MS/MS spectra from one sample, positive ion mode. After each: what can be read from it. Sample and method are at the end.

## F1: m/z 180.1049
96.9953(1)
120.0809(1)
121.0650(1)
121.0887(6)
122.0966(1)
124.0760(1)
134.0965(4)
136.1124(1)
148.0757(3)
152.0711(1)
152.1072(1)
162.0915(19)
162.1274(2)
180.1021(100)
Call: No formula scored well. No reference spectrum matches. Observed at 0.6 min.

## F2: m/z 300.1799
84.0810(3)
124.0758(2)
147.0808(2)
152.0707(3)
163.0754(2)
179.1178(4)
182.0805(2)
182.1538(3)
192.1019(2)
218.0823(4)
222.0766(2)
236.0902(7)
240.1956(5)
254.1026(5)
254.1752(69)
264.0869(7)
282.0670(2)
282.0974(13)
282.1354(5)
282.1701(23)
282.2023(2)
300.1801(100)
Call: Small ions: 152.0707 C8H10NO2+. No formula scored well. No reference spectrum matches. Observed at 2.2 min.

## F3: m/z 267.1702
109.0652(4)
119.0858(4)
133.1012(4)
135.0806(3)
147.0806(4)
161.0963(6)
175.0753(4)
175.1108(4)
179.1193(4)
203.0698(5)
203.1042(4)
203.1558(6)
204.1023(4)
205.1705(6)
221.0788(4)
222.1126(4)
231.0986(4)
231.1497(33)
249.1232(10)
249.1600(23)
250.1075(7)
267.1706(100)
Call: Small ions: 135.0806 C9H11O+, 119.0858 C9H11+, 109.0652 C7H9O+. No formula scored well. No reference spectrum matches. Observed at 3.3 min.

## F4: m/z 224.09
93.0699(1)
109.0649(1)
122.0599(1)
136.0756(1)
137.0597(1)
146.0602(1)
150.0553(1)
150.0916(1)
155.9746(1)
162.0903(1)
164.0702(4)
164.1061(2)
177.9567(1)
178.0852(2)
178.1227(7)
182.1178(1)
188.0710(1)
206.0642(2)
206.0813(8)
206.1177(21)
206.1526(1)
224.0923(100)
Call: Small ions: 136.0756 C8H10NO+, 109.0649 C7H9O+. No formula scored well. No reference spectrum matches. Observed at 3.5 min.

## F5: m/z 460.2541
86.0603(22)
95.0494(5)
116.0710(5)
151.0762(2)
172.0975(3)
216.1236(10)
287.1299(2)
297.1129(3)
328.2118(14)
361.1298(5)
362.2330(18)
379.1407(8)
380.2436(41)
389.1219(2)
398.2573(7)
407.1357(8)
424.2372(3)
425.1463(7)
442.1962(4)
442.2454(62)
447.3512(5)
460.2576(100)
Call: Small ions: 116.0710 C5H10NO2+, 95.0494 C6H7O+, 86.0603 C4H8NO+. No formula scored well. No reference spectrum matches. Observed at 3.6 min.

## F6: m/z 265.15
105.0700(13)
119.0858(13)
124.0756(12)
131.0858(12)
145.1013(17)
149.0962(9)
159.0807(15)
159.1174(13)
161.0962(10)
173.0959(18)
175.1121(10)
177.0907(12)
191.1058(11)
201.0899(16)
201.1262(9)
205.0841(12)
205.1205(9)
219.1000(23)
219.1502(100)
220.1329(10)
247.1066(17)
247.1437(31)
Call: No formula scored well. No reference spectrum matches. Observed at 3.8 min.

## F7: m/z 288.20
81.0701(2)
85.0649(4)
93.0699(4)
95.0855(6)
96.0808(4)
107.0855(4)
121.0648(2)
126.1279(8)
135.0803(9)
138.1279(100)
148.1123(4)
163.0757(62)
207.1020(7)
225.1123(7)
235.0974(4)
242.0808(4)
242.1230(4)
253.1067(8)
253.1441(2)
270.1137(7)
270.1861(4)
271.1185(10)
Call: Small ions: 138.1279 C9H16N+, 126.1279 C8H16N+, 95.0855 C7H11+. No formula scored well. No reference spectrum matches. Observed at 4.8 min.

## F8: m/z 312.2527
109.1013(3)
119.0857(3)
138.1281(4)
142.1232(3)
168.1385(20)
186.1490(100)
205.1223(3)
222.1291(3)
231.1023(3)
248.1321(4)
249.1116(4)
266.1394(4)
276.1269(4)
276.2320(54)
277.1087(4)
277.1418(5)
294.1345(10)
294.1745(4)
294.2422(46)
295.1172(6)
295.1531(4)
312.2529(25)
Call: Small ions: 168.1385 C10H18NO+. No formula scored well. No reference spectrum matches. Observed at 5.0 min.

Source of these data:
Source given for the study: environmental samples
MS platform: Q Exactive
Method: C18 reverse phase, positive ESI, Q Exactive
Latitude and longitude as deposited: 34.85 N, 121.49 W
Extract: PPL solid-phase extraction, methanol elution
Material: seawater dissolved organic matter
Title: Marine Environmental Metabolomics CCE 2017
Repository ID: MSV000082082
